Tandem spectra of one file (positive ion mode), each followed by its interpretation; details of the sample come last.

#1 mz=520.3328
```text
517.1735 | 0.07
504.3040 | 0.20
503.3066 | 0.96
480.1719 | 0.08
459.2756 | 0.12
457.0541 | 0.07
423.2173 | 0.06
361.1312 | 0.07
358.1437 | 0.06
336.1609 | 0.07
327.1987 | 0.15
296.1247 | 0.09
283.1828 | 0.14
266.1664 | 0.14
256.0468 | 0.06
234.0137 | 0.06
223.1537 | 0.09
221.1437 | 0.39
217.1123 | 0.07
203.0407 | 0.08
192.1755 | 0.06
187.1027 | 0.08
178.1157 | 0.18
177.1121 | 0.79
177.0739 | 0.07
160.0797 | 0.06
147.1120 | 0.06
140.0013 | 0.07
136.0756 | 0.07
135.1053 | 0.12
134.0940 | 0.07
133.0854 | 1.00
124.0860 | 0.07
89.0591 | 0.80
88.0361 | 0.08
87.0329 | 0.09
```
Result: [M+NH4]+ of C22H46O12, probably undecaethylene glycol, OCCOCCOCCOCCOCCOCCOCCOCCOCCOCCOCCO. Class: Organooxygen compounds. It comes off at 153 s.
Peak assignments: 89.0591 C4H9O2+ | 133.0854 C6H13O3+ | 177.1121 C8H17O4+ | 223.1537 C10H23O5+ | 266.1664 C19H22O+• | 327.1987 C14H31O8+ | 459.2756 C20H43O11+ (loss of C2H7NO) | 503.3066 C22H47O12+ (loss of NH3)
Chance of each structure for C22H46O12 [M+NH4]+: undecaethylene glycol, OCCOCCOCCOCCOCCOCCOCCOCCOCCOCCOCCO: 85% | other: 15%

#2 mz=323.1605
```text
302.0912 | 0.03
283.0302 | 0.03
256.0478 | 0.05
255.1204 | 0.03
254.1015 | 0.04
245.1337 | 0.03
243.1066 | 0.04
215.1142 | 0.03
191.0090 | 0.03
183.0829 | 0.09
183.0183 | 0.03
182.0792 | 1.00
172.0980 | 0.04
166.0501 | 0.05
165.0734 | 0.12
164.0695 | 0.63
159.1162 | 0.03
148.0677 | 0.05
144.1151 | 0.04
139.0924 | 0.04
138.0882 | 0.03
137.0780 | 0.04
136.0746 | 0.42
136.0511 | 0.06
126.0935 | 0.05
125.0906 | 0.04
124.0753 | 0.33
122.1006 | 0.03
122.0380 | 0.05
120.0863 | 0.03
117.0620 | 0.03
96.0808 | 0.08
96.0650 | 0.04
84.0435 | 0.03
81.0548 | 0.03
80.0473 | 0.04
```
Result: Likely formula C16H22N2O5 ([M+H]+, ion C16H23N2O5+). A better scan would help confirm this. It comes off at 153 s.
Peak assignments: 96.0808 C6H10N+ | 124.0753 C7H10NO+ | 136.0746 C8H10NO+ | 164.0695 C9H10NO2+ | 166.0501 C8H8NO3+ | 254.1015 C12H16NO5+ (loss of C4H7N)

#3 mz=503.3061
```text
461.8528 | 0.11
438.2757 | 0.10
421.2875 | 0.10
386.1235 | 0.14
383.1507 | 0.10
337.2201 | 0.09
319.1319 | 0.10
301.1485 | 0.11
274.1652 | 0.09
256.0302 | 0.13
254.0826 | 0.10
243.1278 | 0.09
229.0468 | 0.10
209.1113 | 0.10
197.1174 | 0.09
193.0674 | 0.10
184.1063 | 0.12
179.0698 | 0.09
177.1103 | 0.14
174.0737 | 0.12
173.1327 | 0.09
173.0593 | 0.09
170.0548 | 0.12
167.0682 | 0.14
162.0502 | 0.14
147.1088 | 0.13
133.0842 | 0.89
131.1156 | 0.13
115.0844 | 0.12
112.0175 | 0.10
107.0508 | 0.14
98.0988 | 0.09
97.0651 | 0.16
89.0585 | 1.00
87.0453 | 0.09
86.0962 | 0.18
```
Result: Fragments with one fitting formula: 173.1327 C13H17+, 170.0548 C6H8N3O3+, 97.0651 C6H9O+, 89.0585 C4H9O2+, 86.0962 C5H12N+. It comes off at 153 s.

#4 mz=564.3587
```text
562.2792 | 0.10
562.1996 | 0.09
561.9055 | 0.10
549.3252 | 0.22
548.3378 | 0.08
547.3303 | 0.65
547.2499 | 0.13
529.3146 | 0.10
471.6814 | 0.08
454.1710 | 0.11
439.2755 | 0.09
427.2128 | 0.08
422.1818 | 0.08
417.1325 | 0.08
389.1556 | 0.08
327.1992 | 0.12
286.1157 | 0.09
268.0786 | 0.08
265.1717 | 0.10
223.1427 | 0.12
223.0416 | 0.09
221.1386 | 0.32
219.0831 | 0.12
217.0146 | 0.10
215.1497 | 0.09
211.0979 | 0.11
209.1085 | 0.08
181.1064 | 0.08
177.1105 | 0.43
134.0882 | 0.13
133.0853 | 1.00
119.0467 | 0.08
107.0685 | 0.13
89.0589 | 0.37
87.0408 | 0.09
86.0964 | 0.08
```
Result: [M+NH4]+ of C24H50O13, probably dodecaethylene glycol, OCCOCCOCCOCCOCCOCCOCCOCCOCCOCCOCCOCCO. Class: Organooxygen compounds. It comes off at 154 s.
Peak assignments: 89.0589 C4H9O2+ | 133.0853 C6H13O3+ | 177.1105 C8H17O4+ | 181.1064 C7H17O5+ | 211.0979 C14H13NO+• | 221.1386 C10H21O5+ | 327.1992 C14H31O8+ | 547.3303 C24H51O13+ (loss of NH3)
Chance of each structure for C24H50O13 [M+NH4]+: dodecaethylene glycol, OCCOCCOCCOCCOCCOCCOCCOCCOCCOCCOCCOCCO: 84% | COC(COCCOCCOCCOCCOCCOCCOCCOCCOCCOCCO)OC: 4% | other: 12%

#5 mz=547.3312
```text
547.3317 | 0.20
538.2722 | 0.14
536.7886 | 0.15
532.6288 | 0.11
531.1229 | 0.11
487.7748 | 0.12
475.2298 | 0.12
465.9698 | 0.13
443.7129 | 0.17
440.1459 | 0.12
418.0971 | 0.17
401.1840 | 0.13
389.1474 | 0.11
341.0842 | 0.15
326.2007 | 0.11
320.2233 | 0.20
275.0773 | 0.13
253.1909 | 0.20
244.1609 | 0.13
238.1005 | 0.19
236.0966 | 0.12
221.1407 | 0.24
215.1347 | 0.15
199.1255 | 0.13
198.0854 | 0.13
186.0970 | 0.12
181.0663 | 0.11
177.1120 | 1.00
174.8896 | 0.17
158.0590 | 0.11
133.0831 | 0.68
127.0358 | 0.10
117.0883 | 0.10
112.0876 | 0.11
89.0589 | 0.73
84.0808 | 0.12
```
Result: Fragments with one fitting formula: 89.0589 C4H9O2+, 84.0808 C5H10N+. It comes off at 154 s.

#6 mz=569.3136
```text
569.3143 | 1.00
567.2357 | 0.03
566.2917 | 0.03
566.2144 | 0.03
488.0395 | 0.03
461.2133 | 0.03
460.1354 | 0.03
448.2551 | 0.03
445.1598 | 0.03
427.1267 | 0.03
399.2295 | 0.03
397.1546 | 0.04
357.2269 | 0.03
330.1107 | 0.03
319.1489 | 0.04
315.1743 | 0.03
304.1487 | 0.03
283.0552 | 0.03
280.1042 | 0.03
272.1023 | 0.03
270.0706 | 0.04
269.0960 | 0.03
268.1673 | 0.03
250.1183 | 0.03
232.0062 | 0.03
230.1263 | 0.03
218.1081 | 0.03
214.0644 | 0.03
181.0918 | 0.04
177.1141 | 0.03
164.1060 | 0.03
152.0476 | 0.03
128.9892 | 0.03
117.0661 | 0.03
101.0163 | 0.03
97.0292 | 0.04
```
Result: Ion formula C24H50NaO13+; adduct and structure open. This ion alone may not settle the call. It comes off at 155 s.

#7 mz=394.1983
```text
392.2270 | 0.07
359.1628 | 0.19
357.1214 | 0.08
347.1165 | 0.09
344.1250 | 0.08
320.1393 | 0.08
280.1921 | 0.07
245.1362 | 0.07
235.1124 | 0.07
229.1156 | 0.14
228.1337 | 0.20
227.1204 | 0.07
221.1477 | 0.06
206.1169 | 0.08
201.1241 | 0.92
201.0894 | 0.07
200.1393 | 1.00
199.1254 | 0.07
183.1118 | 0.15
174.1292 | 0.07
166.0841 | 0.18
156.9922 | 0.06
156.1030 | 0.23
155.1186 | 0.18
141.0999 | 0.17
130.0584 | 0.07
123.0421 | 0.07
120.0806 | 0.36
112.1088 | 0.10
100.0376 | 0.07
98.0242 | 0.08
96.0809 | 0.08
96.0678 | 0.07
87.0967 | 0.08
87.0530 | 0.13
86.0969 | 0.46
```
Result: Likely formula C19H27N3O6 ([M+H]+, ion C19H28N3O6+). A better scan would help confirm this. It comes off at 155 s.
Peak assignments: 86.0969 C5H12N+ | 96.0809 C6H10N+ | 98.0242 C4H4NO2+ | 120.0806 C8H10N+ | 183.1118 C9H15N2O2+ | 200.1393 C9H18N3O2+ | 201.0894 C13H13O2+ | 201.1241 C12H15N3+• | 206.1169 C12H16NO2+ | 221.1477 C9H21N2O4+ | 228.1337 C10H18N3O3+ | 235.1124 C17H15O+
Chance of each structure for C19H27N3O6 [M+H]+: Asp-Leu-Phe, CC(C)CC(NC(=O)C(N)CC(=O)O)C(=O)NC(Cc1ccccc1)C(=O)O: 9% | Leu-Asp-Phe, CC(C)CC(N)C(=O)NC(CC(=O)O)C(=O)NC(Cc1ccccc1)C(=O)O: 5% | Asp-Ile-Phe, CCC(C)C(NC(=O)C(N)CC(=O)O)C(=O)NC(Cc1ccccc1)C(=O)O: 4% | Ile-Asp-Phe, CCC(C)C(N)C(=O)NC(CC(=O)O)C(=O)NC(Cc1ccccc1)C(=O)O: 3% | other: 79%

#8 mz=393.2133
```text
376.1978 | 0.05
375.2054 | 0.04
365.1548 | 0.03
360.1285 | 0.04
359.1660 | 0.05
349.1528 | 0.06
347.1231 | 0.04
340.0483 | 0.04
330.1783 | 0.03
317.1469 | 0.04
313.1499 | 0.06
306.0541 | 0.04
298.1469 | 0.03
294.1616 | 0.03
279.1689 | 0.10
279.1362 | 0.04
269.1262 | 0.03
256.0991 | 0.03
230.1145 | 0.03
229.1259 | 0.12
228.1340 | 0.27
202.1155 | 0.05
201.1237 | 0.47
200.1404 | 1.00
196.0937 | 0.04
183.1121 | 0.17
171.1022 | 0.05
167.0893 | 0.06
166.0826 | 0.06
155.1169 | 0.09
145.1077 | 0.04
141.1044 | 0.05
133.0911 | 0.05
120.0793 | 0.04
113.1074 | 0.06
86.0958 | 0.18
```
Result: Likely formula C19H28N4O5 ([M+H]+, ion C19H29N4O5+). It comes off at 156 s.
Peak assignments: 86.0958 C5H12N+ | 113.1074 C6H13N2+ | 155.1169 C8H15N2O+ | 166.0826 C4H12N3O4+ | 183.1121 C9H15N2O2+ | 201.1237 C9H17N2O3+ | 228.1340 C10H18N3O3+ | 279.1689 C15H23N2O3+ | 313.1499 C13H21N4O5+ (loss of C6H8)
Chance of each structure for C19H28N4O5 [M+H]+: Asn-Ile-Phe, CCC(C)C(NC(=O)C(N)CC(N)=O)C(=O)NC(Cc1ccccc1)C(=O)O: 9% | Asn-Leu-Phe, CC(C)CC(NC(=O)C(N)CC(N)=O)C(=O)NC(Cc1ccccc1)C(=O)O: 7% | Leu-Asn-Phe, CC(C)CC(N)C(=O)NC(CC(N)=O)C(=O)NC(Cc1ccccc1)C(=O)O: 6% | Ile-Asn-Phe, CCC(C)C(N)C(=O)NC(CC(N)=O)C(=O)NC(Cc1ccccc1)C(=O)O: 5% | other: 73%

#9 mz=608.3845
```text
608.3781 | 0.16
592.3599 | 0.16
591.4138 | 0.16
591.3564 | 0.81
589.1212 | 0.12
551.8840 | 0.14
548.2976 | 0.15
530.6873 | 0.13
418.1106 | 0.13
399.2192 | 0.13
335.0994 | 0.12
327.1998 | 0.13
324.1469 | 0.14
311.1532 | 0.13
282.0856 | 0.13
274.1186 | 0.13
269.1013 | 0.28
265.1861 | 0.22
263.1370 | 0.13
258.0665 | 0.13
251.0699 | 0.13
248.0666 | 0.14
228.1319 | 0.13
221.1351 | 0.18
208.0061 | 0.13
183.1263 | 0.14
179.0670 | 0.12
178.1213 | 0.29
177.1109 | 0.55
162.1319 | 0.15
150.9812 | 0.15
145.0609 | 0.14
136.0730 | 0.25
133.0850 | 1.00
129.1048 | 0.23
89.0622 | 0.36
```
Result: Ion formula probably C26H58NO14+. It comes off at 156 s.

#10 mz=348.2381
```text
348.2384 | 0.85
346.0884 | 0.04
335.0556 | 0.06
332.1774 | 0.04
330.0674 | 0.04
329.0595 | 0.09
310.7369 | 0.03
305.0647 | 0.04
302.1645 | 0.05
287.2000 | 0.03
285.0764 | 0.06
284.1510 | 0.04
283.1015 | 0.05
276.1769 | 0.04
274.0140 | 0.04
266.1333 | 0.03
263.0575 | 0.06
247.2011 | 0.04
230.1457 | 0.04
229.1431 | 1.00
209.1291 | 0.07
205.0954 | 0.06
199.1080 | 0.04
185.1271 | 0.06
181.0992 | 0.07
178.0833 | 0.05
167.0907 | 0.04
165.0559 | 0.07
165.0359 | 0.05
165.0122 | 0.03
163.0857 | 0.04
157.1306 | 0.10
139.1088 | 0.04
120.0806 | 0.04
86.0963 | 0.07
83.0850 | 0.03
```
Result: Fragments with one fitting formula: 86.0963 C5H12N+. Formula candidates: C17H34NO6+ 0.15. It comes off at 158 s.

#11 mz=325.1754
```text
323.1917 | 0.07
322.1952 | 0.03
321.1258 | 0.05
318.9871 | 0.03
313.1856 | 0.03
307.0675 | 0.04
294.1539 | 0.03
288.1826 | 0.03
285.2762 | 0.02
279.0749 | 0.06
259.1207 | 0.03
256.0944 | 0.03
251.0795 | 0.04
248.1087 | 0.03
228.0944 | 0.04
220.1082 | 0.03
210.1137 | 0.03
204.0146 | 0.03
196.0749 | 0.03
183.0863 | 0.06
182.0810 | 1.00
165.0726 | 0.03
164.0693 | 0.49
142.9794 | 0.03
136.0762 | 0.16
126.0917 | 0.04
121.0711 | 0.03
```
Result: Ion formula probably C16H25N2O5+. A better scan would help confirm this. It comes off at 158 s.
Peak assignments: 136.0762 C8H10NO+ | 164.0693 C9H10NO2+ | 182.0810 C9H12NO3+

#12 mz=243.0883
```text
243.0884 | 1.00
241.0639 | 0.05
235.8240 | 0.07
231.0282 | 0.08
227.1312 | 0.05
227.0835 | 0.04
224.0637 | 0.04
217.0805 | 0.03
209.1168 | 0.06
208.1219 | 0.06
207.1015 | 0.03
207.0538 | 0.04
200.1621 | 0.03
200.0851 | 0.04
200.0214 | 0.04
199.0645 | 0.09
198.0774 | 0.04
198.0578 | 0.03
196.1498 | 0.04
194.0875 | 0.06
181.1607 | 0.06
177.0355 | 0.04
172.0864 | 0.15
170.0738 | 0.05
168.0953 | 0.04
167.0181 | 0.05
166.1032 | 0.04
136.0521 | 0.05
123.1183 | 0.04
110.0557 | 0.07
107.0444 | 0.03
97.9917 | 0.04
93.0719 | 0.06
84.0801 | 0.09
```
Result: Ion formula probably C12H11N4O2+. A better scan would help confirm this. It comes off at 162 s.

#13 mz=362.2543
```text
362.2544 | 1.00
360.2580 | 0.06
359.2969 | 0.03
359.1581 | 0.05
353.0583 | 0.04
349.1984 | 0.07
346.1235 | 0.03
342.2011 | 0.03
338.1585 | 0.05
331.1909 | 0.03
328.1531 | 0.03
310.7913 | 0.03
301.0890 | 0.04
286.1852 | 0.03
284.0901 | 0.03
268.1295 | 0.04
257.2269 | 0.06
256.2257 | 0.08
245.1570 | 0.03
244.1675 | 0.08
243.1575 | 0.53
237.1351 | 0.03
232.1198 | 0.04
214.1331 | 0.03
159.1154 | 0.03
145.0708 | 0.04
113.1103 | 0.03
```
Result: Formula candidates: C18H36NO6+ 0.15. It comes off at 165 s.

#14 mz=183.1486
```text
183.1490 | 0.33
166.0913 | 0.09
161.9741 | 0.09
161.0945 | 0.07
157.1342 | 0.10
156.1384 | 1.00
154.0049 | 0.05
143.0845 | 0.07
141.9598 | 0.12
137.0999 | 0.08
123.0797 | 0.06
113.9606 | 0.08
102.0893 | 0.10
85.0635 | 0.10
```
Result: Likely formula C10H18N2O ([M+H]+, ion C10H19N2O+). It comes off at 169 s.
Peak assignments: 85.0635 C5H9O+ (loss of C5H10N2) | 123.0797 C8H11O+ (loss of C2H8N2) | 156.1384 C9H18NO+ (loss of HCN) | 183.1490 C10H19N2O+ precursor
Chance of each structure for C10H18N2O [M+H]+: 2-methyl-2-(oxolan-2-ylmethylamino)butanenitrile, CCC(C)(C#N)NCC1CCCO1: 4% | 2-(oxolan-2-ylmethylamino)pentanenitrile, CCCC(C#N)NCC1CCCO1: 3% | CN(CC1CCCO1)C(C)(C)C#N: 3% | other: 90%

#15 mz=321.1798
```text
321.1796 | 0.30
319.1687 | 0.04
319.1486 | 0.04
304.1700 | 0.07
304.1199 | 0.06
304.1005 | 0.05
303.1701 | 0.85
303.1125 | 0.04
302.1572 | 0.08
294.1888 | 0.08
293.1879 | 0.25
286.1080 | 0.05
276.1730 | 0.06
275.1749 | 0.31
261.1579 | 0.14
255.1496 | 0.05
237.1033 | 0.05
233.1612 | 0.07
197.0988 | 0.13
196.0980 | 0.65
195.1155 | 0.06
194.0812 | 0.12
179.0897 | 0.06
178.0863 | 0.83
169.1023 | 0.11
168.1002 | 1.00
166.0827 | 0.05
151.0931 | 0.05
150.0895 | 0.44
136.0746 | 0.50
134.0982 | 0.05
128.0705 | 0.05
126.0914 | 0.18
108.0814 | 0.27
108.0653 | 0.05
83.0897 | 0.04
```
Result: Likely formula C17H24N2O4 ([M+H]+, ion C17H25N2O4+). It comes off at 170 s.
Peak assignments: 108.0653 C3H10NO3+ | 126.0914 C7H12NO+ | 128.0705 C6H10NO2+ | 136.0746 C8H10NO+ | 178.0863 C10H12NO2+ | 194.0812 C10H12NO3+ | 195.1155 C15H15+ | 255.1496 C16H19N2O+ (loss of CH6O3) | 261.1579 C15H21N2O2+ (loss of C2H4O2) | 275.1749 C16H23N2O2+ (loss of CH2O2) | 303.1701 C17H23N2O3+ (loss of H2O) | 321.1796 C17H25N2O4+ precursor

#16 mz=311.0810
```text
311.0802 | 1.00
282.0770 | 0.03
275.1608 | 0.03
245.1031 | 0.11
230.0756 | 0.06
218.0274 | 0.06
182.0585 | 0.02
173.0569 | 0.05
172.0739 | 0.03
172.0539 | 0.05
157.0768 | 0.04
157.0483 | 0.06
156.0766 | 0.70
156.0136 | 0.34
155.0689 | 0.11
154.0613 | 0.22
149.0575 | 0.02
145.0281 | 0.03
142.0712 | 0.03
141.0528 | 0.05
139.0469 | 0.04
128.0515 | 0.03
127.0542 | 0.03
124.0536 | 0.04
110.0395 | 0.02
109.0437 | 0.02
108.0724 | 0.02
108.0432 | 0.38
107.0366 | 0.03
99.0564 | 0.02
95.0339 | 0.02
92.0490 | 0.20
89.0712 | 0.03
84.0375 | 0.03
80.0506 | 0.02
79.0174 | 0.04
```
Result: [M+H]+ of C12H14N4O4S, probably Sulfadimethoxine, COc1cc(NS(=O)(=O)c2ccc(N)cc2)nc(OC)n1. Class: Benzene and substituted derivatives. It comes off at 172 s.
Peak assignments: 79.0174 C5H3O+ | 92.0490 C6H6N+ | 108.0432 C6H6NO+ | 127.0542 C10H7+ | 154.0613 C6H8N3O2+ | 155.0689 C8H11O3+ | 156.0766 C6H10N3O2+ | 157.0483 C7H9O4+ | 172.0539 C6H10N3OS+ | 218.0274 C11H8NO2S+ (loss of CH7N3O2) | 245.1031 C12H13N4O2+ (loss of H2O2S) | 311.0802 C12H15N4O4S+ precursor
Chance of each structure for C12H14N4O4S [M+H]+: Sulfadimethoxine, COc1cc(NS(=O)(=O)c2ccc(N)cc2)nc(OC)n1: 76% | sulphamoprine, COc1cc(OC)nc(NS(=O)(=O)c2ccc(N)cc2)n1: 9% | Sulfadoxine, COc1ncnc(NS(=O)(=O)c2ccc(N)cc2)c1OC: 5% | other: 10%

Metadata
Organism or sample type: Homo sapiens
MS platform: maXis
Material: feces
Clinical group: healthy
Method: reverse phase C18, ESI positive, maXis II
Extract: methanol-water (1:1)
Study: twin study
Keywords: fecal, NAFLD, twins
